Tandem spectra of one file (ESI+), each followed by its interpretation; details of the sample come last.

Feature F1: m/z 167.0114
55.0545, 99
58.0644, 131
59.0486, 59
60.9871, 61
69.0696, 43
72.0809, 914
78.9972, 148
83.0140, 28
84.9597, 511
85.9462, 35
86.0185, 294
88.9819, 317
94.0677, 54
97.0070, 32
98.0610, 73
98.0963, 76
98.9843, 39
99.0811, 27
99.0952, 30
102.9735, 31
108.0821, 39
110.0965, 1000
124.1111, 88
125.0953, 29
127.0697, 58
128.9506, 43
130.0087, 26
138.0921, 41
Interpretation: Likely inorganic or metal-containing ion. This scan alone may not settle the call. It comes off at 6.5 min.

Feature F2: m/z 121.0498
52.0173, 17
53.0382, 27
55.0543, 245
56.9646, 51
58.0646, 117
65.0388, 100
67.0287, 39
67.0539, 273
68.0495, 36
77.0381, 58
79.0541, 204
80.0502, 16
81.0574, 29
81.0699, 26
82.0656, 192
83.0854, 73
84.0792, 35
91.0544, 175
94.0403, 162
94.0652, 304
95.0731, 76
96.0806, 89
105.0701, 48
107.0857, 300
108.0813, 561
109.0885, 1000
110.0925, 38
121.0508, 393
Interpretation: Likely formula C5H4N4 ([M+H]+, ion C5H5N4+). Some main peaks are unassigned, so the spectrum may be mixed. It comes off at 6.6 min.

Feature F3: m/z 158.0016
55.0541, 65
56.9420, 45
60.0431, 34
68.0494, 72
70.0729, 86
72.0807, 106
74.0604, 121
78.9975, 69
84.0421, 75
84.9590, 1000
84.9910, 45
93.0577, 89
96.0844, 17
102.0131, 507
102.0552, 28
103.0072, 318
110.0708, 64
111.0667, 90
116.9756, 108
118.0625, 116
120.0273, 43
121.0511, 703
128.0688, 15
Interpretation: No confident formula. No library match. It comes off at 6.7 min.

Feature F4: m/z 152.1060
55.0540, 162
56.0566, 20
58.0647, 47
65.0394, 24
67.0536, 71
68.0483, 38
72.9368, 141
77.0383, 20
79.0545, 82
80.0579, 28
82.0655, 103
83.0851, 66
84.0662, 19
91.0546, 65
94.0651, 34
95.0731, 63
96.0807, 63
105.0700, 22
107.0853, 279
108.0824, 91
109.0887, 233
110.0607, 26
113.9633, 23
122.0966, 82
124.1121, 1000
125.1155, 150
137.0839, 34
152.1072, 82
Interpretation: Likely formula C9H13NO ([M+H]+, ion C9H14NO+). It comes off at 6.9 min.
Peak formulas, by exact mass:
  m/z 55.0540 C4H7+
  m/z 58.0647 C3H8N+
  m/z 67.0536 C5H7+
  m/z 79.0545 C6H7+
  m/z 82.0655 C5H8N+
  m/z 83.0851 C6H11+
  m/z 91.0546 C7H7+
  m/z 96.0807 C6H10N+
  m/z 107.0853 C8H11+
  m/z 122.0966 C8H12N+
  m/z 124.1121 C8H14N+
  m/z 152.1072 C9H14NO+ precursor

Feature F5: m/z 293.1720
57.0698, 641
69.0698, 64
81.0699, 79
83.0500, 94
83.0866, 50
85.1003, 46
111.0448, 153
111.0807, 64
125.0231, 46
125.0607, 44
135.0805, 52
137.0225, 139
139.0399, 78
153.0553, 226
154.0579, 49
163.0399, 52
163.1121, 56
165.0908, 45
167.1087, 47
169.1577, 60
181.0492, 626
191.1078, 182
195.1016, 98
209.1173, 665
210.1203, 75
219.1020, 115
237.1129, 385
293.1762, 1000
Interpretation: Losses from the precursor: C4H8 to 237.1129. Formula candidates: C17H25O4+, score 0.80. Top candidate: [M+H]+ of C17H24O4. Under C17H25O4+: fragment formulas: 237.1129 C13H17O4+, 219.1020 C13H15O3+, 209.1173 C12H17O3+, 195.1016 C11H15O3+, 191.1078 C12H15O2+, 181.0492 C9H9O4+, 165.0908 C10H13O2+, 163.1121 C11H15O+, 163.0399 C9H7O3+, 153.0553 C8H9O3+, 139.0399 C7H7O3+, 137.0225 C7H5O3+, 135.0805 C9H11O+, 125.0607 C7H9O2+, 125.0231 C6H5O3+, 111.0807 C7H11O+, 111.0448 C6H7O2+, 85.1003 C6H13+, 83.0500 C5H7O+, 81.0699 C6H9+, 69.0698 C5H9+, 57.0698 C4H9+. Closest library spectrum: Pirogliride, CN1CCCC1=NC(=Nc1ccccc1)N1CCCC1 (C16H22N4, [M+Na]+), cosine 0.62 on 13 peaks; too weak to name it. It comes off at 6.9 min.

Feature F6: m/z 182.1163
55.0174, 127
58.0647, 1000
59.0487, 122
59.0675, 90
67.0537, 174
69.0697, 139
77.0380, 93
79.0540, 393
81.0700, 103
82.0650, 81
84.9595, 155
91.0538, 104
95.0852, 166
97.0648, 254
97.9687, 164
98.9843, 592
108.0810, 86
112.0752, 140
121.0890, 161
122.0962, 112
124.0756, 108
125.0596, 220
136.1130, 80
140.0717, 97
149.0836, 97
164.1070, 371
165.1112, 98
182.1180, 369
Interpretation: Likely formula C10H15NO2 ([M+H]+, ion C10H16NO2+). It comes off at 7.0 min.
Peak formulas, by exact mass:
  m/z 55.0174 C3H3O+
  m/z 58.0647 C3H8N+
  m/z 59.0487 C3H7O+
  m/z 67.0537 C5H7+
  m/z 69.0697 C5H9+
  m/z 77.0380 C6H5+
  m/z 79.0540 C6H7+
  m/z 81.0700 C6H9+
  m/z 82.0650 C5H8N+
  m/z 91.0538 C7H7+
  m/z 95.0852 C7H11+
  m/z 97.0648 C6H9O+
  m/z 108.0810 C7H10N+
  m/z 112.0752 C6H10NO+
  m/z 121.0890 C8H11N+•
  m/z 122.0962 C8H12N+
  m/z 124.0756 C7H10NO+
  m/z 125.0596 C7H9O2+
  m/z 136.1130 C9H14N+
  m/z 164.1070 C10H14NO+
  m/z 182.1180 C10H16NO2+ precursor

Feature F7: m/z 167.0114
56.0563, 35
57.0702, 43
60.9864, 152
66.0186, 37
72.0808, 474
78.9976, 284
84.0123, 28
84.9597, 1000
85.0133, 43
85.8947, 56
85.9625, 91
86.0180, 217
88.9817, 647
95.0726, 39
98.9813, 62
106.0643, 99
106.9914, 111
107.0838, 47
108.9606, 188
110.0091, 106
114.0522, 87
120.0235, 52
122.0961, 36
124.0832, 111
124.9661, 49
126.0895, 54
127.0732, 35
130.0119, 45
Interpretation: Likely inorganic or metal-containing ion. It comes off at 7.0 min.

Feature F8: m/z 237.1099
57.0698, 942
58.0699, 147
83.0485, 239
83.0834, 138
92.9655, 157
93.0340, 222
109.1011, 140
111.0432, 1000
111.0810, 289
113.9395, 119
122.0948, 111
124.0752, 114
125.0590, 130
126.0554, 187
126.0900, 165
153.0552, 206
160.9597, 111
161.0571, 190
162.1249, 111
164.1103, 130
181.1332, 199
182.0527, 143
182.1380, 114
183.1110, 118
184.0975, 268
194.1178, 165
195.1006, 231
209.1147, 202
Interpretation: Best ion formula, uncertain: C13H17O4+. It comes off at 7.1 min.

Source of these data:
Source: Streptomyces sp.
Preparation in this study: Extracts of broth and mycelium from cultures in medium A and GYM, some with XAD resin; Agilent 6550 Q-TOF LC-MS; data converted to mzXML.
Sample metadata: material: mycelium; strain: CBMAI 2043
Study: Endophytic Streptomyces sp. CBMAI 2043
